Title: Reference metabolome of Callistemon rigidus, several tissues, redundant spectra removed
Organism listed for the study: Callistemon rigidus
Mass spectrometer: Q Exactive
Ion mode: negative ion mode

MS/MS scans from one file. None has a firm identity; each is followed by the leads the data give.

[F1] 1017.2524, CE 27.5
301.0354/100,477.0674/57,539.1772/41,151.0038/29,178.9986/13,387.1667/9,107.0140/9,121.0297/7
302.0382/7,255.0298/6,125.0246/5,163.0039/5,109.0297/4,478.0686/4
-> Tentative composition C46H49O26-. Estimated probability 0.82.
Peak assignments: 109.0297: C6H5O2-; 121.0297: C7H5O2-; 125.0246: C6H5O3-; 301.0354: C15H9O7-; 387.1667: C18H27O9-; 477.0674: C21H17O13-

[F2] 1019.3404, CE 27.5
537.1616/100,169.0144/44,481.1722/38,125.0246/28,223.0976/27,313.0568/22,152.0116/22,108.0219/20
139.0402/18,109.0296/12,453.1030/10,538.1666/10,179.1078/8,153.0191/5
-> Tentative composition C48H59O24-. Estimated probability 0.84.
Peak assignments: 108.0219: C6H4O2-•; 109.0296: C6H5O2-; 125.0246: C6H5O3-; 139.0402: C7H7O3-; 152.0116: C7H4O4-•; 153.0191: C7H5O4-; 169.0144: C7H5O5-; 179.1078: C11H15O2-; 223.0976: C12H15O4-; 313.0568: C13H13O9-; 453.1030: C20H21O12-; 481.1722: C23H29O11-

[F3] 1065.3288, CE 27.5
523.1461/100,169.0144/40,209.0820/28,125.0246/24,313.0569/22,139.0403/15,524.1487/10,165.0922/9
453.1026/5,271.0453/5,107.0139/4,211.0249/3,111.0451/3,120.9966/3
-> By mass alone: 139.0403 C7H7O3-, 125.0246 C6H5O3-.
